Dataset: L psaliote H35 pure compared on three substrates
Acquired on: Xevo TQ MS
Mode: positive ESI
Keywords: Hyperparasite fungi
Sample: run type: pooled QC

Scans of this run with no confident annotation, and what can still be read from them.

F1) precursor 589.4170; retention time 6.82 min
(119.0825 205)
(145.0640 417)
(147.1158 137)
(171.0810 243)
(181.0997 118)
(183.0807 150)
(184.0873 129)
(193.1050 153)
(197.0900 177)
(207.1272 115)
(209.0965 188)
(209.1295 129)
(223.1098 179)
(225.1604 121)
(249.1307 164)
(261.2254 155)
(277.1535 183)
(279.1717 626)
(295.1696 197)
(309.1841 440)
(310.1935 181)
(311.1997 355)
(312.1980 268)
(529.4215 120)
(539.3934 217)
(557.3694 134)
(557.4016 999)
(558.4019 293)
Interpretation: No formula scored well. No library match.

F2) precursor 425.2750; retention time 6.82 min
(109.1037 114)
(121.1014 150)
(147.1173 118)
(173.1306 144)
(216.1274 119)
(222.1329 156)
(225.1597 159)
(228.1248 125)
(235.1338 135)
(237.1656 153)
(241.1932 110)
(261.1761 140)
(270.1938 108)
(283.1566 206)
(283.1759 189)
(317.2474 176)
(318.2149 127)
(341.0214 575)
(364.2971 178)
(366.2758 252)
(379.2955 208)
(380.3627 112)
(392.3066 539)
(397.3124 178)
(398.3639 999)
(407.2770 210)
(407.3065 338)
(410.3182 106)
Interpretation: Low-mass fragments fit 147.1173 C11H15+, 121.1014 C9H13+. No formula scored well. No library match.

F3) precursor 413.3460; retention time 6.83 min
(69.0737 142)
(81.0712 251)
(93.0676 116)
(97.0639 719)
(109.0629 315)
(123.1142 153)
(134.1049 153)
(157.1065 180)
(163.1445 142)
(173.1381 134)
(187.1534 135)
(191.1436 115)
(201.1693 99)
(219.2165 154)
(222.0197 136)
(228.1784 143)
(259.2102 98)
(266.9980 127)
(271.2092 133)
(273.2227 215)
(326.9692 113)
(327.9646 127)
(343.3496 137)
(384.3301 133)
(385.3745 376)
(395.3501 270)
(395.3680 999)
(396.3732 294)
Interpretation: Low-mass fragments fit 163.1445 C7H19N2O2+. No formula scored well. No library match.

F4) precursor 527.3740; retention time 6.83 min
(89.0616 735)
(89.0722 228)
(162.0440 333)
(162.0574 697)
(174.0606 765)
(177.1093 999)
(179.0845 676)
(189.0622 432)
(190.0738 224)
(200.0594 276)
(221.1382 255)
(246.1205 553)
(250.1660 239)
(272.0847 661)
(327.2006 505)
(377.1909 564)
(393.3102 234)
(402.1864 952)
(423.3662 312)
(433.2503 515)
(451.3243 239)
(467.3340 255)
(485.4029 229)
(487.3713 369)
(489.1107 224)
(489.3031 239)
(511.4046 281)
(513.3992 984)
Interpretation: Ion formula probably C33H51O5+. The call may need more than this one scan. Some main peaks are unassigned, so the spectrum may be mixed.

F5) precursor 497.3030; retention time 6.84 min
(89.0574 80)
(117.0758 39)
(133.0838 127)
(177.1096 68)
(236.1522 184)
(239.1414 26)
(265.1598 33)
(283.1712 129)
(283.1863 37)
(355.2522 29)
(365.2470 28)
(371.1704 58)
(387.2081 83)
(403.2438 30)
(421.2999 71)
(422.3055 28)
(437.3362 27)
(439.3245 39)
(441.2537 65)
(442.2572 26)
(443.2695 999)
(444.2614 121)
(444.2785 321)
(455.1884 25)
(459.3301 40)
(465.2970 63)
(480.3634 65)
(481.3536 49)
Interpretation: Ion formula probably C29H41N2O5+. Estimated probability 0.66.
Assigned peaks: m/z 236.1522 C13H20N2O2+•; m/z 283.1712 C19H23O2+; m/z 443.2695 C29H35N2O2+ loss of 3 H2O; m/z 444.2614 C25H36N2O5+•; m/z 444.2785 C29H36N2O2+•

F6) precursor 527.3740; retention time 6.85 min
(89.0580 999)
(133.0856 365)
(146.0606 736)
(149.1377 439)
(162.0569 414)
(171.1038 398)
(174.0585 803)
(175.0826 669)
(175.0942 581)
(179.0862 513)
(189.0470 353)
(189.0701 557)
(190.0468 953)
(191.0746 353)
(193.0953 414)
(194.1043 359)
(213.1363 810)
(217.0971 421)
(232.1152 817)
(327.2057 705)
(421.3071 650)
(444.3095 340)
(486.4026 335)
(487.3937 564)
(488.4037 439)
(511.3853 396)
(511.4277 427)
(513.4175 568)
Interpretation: Ion formula probably C33H51O5+. The call may need more than this one scan. Some main peaks are unassigned, so the spectrum may be mixed.

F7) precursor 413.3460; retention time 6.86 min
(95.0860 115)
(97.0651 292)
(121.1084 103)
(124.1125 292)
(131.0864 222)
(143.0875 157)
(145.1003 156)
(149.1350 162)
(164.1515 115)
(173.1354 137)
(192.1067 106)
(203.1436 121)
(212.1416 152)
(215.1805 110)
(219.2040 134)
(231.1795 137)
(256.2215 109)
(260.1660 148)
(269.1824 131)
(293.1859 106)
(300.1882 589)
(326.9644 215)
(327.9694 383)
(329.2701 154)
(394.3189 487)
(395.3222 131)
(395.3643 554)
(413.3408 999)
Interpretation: Low-mass fragments fit 131.0864 C10H11+, 124.1125 C8H14N+, 97.0651 C6H9O+, 95.0860 C7H11+. No formula scored well. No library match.

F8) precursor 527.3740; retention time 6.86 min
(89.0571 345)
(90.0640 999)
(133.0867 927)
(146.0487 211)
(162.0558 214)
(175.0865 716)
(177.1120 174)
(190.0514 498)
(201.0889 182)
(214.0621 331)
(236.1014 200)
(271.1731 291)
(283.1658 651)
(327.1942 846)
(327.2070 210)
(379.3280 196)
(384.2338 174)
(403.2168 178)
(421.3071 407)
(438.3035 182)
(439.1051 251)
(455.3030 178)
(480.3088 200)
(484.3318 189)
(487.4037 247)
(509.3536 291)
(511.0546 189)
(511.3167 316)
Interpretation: Ion formula probably C33H51O5+. The call may need more than this one scan. Some main peaks are unassigned, so the spectrum may be mixed.

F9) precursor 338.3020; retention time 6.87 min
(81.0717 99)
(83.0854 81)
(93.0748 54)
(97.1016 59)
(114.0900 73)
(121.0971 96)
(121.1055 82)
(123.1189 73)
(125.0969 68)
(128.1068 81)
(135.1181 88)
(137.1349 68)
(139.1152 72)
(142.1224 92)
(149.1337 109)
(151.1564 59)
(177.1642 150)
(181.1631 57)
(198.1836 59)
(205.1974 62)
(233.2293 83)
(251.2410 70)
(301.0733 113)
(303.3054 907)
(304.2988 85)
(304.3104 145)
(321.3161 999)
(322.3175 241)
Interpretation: Low-mass fragments fit 125.0969 C8H13O+, 121.0971 C4H13N2O2+, 97.1016 C7H13+, 83.0854 C6H11+. No formula scored well. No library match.

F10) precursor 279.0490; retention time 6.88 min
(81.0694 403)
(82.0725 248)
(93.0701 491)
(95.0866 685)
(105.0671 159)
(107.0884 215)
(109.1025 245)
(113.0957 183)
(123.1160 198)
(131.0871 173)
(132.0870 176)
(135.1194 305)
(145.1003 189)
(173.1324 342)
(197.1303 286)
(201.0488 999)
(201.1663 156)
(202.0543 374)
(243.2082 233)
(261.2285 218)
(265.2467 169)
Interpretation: Low-mass fragments fit 93.0701 C7H9+, 81.0694 C6H9+. No formula scored well. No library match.

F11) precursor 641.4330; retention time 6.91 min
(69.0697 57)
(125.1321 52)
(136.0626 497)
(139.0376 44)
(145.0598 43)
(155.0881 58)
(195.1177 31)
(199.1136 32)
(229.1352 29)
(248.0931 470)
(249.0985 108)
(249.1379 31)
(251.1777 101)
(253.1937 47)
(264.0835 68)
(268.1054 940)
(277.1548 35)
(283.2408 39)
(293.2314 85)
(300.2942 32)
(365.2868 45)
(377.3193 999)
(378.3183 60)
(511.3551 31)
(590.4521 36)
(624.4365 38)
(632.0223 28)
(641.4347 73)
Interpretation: Low-mass fragments fit 125.1321 C9H17+, 69.0697 C5H9+. No formula scored well. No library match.

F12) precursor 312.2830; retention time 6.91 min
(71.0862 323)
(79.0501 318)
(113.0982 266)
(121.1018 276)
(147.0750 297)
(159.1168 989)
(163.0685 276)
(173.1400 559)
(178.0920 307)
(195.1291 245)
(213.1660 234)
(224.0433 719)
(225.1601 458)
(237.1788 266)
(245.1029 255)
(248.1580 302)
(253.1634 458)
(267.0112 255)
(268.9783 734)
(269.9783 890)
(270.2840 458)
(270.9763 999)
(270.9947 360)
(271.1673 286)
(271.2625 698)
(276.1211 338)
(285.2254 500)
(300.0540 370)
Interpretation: Low-mass fragments fit 71.0862 C5H11+. No formula scored well. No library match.

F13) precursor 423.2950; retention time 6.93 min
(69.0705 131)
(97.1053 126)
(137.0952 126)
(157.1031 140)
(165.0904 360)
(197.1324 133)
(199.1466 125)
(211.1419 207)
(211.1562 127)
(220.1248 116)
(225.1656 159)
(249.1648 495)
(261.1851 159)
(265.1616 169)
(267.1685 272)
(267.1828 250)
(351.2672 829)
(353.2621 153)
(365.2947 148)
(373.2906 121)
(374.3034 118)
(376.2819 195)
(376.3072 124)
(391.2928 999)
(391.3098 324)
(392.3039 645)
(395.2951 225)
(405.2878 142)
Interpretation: Low-mass fragments fit 69.0705 C5H9+. No formula scored well. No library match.

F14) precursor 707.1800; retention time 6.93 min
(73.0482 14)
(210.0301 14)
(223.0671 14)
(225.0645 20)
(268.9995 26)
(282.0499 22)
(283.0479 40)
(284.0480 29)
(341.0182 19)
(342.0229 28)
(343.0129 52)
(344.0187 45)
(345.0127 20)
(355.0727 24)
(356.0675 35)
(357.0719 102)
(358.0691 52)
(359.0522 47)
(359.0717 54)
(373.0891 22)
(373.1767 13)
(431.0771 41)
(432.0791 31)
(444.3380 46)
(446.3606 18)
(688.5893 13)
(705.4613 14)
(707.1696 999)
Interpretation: Ion formula probably C30H36NaO18+. This scan alone may not settle the call. Estimated probability 0.77.
Assigned peaks: m/z 210.0301 C11H7NaO3+•; m/z 268.9995 C3H9O14+; m/z 282.0499 C14H11NaO5+•; m/z 342.0229 C13H10O11+•; m/z 343.0129 C7H12NaO14+; m/z 358.0691 C18H14O8+•; m/z 359.0522 C19H12NaO6+; m/z 373.0891 C17H18NaO8+; m/z 373.1767 C23H26NaO3+

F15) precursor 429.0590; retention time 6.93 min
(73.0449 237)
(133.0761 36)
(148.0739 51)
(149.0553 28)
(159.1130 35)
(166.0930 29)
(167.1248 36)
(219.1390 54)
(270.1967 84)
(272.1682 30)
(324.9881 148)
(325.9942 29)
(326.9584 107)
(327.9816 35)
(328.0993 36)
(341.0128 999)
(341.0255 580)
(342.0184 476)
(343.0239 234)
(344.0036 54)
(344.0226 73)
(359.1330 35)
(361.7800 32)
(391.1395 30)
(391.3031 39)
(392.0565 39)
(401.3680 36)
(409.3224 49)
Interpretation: Reads as siloxane background ion. This scan alone may not settle the call. Estimated probability 0.93.

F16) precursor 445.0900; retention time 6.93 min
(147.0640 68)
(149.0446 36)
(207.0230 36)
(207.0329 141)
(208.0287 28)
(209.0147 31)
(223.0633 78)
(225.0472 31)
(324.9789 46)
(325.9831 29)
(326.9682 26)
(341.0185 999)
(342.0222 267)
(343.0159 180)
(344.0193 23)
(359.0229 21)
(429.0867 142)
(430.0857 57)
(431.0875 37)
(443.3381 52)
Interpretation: Reads as siloxane background ion. Estimated probability 0.95.

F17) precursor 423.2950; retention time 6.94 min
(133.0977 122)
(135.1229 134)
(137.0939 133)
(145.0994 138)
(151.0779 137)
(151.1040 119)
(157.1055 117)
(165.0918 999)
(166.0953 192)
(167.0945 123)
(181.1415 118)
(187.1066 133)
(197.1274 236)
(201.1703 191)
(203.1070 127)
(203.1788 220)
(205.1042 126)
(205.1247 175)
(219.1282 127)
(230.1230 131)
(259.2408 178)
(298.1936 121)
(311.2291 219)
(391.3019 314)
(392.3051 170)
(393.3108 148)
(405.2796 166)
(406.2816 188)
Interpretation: Low-mass fragments fit 165.0918 C10H13O2+, 133.0977 C5H13N2O2+. No formula scored well. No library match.

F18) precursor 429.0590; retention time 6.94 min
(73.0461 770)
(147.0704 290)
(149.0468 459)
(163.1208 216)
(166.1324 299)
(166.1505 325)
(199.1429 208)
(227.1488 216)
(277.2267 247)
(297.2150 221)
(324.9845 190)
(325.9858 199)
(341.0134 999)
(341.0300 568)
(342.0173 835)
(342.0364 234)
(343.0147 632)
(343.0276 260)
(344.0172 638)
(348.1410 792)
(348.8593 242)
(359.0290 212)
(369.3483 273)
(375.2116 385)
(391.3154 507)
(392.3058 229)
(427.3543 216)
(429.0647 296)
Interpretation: Reads as siloxane background ion. This scan alone may not settle the call. Estimated probability 0.93.

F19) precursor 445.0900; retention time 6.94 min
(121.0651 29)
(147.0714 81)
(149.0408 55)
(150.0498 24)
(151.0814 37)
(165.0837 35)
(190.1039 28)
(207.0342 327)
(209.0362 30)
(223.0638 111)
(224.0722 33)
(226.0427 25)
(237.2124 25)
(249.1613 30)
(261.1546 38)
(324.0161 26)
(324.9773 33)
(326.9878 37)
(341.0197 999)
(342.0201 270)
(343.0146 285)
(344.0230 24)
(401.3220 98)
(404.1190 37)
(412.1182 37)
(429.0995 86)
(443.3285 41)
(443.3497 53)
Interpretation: Reads as siloxane background ion. Estimated probability 0.95.
